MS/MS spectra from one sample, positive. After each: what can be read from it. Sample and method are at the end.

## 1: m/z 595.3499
86.0966:9[C5H12N+] 151.0397:8[C8H7O3+] 166.0858:15[C9H12NO2+] 168.1024:8[C9H14NO2+] 180.1017:8[C10H14NO2+] 184.0742:15 303.0869:10 345.1810:64[C19H25N2O4+] 470.2650:44[C26H36N3O5+] 595.3483:100[C33H47N4O6+ precursor]
Best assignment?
Tentative composition C33H47N4O6+. Likely class: Tetrapyrroles and derivatives. Retention 3.3 min.

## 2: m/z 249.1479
81.0702:14[C6H9+] 93.0698:15[C7H9+] 99.0442:18[C5H7O2+] 121.1012:30 145.1015:20[C11H13+] 147.1169:14[C11H15+] 163.1119:17[C11H15O+ (loss of C2H7NaO2)] 191.1068:17 231.1381:17 249.1468:100[C13H22NaO3+ precursor]
Which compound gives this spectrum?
Tentative composition C13H22NaO3+. Retention 3.3 min.

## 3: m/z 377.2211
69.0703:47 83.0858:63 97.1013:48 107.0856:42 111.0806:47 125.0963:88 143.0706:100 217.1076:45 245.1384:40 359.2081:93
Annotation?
Candidate ion formulas, none certain: C17H34N2O5P+ (96% of fragment height). The first would be C17H33N2O5P as [M+H]+. Assuming C17H34N2O5P+: fragments: 359.2081 C17H32N2O4P+, 111.0806 C7H11O+, 107.0856 C8H11+, 97.1013 C7H13+, 83.0858 C6H11+, 69.0703 C5H9+. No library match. Retention 3.3 min.

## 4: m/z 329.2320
99.0442:45[C5H7O2+] 123.0805:100 125.0962:51 127.1119:93[C8H15O+] 155.1068:84[C9H15O2+] 169.0862:55[C9H13O3+] 189.1275:92 193.1589:45[C13H21O+] 211.1694:66[C13H23O2+] 275.2004:74[C18H27O2+ (loss of 3 H2O)]
Which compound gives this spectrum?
Likely formula C18H32O5 ([M+H]+, ion C18H33O5+). Retention 3.2 min.

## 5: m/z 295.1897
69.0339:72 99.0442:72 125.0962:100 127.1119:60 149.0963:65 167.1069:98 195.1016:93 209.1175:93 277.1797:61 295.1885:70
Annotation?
Precursor loses H2O to 277.1797. Candidate ion formulas, none certain: C17H27O4+ (100% of fragment height). The first would be C17H26O4 as [M+H]+. Assuming C17H27O4+: main product ions: 277.1797 C17H25O3+, 209.1175 C12H17O3+, 195.1016 C11H15O3+, 167.1069 C10H15O2+, 149.0963 C10H13O+, 127.1119 C8H15O+, 99.0442 C5H7O2+, 69.0339 C4H5O+. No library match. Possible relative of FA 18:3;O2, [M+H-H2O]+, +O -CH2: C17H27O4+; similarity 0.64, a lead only. Retention 3.2 min.

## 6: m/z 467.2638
107.0494:5[C7H7O+] 165.0900:6 195.0997:7[C9H16NaO3+] 251.1259:12[C12H20NaO4+] 265.1411:8[C13H22NaO4+] 309.1660:9[C15H26NaO5+] 351.1787:14[C17H28NaO6+] 409.2209:10 449.2526:9[C23H38NaO7+ (loss of H2O)] 467.2625:100[C23H40NaO8+ precursor]
Identity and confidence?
Tentative composition C23H40NaO8+. This scan alone may not settle the call. Retention 3.2 min.

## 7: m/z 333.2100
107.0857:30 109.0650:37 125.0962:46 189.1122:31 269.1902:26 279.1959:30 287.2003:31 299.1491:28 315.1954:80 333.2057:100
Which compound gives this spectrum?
By mass alone: 107.0857 C8H11+. No formula scored well. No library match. Retention 3.3 min.

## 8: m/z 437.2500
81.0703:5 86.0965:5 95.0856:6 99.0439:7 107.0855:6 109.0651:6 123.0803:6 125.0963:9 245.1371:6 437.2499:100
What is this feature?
By mass alone: 107.0855 C8H11+, 95.0856 C7H11+, 86.0965 C5H12N+, 81.0703 C6H9+. Often a marker: 86.0965 (leucine or isoleucine immonium); isomers are possible. Candidate ion formulas, none certain: C19H37N2O9+ (100% of fragment height). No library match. Retention 3.3 min.

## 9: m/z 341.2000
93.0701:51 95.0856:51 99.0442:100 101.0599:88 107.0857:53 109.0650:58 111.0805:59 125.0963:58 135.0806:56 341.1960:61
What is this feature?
By mass alone: 107.0857 C8H11+, 95.0856 C7H11+, 93.0701 C7H9+. Candidate ion formulas, none certain: C16H29N4O2S+ (96% of fragment height). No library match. Retention 3.3 min.

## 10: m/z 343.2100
59.0497:100[C3H7O+] 71.0496:14[C4H7O+] 99.0442:21[C5H7O2+] 107.0493:43[C7H7O+] 107.0857:13[C8H11+] 109.0650:12[C7H9O+] 125.0963:16 131.0493:30[C9H7O+] 181.0497:26[C9H9O4+] 187.1116:13[C13H15O+]
Annotation?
Likely formula C18H30O6 ([M+H]+, ion C18H31O6+). This scan alone may not settle the call. Retention 3.2 min.

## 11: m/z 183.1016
95.0493:41[C6H7O+ (loss of C4H8O2)] 95.0857:28[C7H11+ (loss of C3H4O3)] 113.9638:100 123.0442:52[C7H7O2+ (loss of C3H8O)] 123.0806:32 125.0599:37[C7H9O2+ (loss of C3H6O)] 131.9744:49 137.0962:24[C9H13O+ (loss of CH2O2)] 159.9693:23 165.0913:33[C10H13O2+ (loss of H2O)]
What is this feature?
Likely formula C10H14O3 ([M+H]+, ion C10H15O3+). Retention 3.3 min.

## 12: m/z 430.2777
99.0442:100[C5H7O2+] 107.0857:46[C8H11+] 109.0649:58[C7H9O+] 123.0805:44 125.0963:61 127.0755:44[C7H11O2+] 165.0913:56[C10H13O2+] 183.1019:56[C10H15O3+] 209.1176:46[C12H17O3+] 349.2013:66[C20H29O5+ (loss of C2H11NO2)]
Annotation?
Tentative composition C22H40NO7+. This scan alone may not settle the call. Retention 3.3 min.

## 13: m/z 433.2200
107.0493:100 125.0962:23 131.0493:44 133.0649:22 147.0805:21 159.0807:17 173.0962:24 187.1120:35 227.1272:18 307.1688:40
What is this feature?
Candidate ion formulas, none certain: C24H33O7+ (100% of fragment height). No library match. Retention 3.3 min.

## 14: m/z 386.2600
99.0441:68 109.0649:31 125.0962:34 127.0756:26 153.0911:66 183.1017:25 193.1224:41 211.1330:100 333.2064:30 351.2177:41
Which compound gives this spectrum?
No formula scored well. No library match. Retention 3.2 min.

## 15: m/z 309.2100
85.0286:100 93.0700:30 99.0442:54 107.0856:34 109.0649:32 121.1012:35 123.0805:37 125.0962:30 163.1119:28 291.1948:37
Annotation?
By mass alone: 107.0856 C8H11+, 93.0700 C7H9+, 85.0286 C4H5O2+. No formula scored well. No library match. Retention 3.2 min.

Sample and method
Species: Homo sapiens
Mass spectrometer: Q Exactive
Method: C18 positive ESI, Q Exactive
Material: vagina
Clinical group: healthy
Extract: ethanol-water (9:1)
Data set: Amerindians UrbanizationGradient
Tags: feces, urine, skin, urban
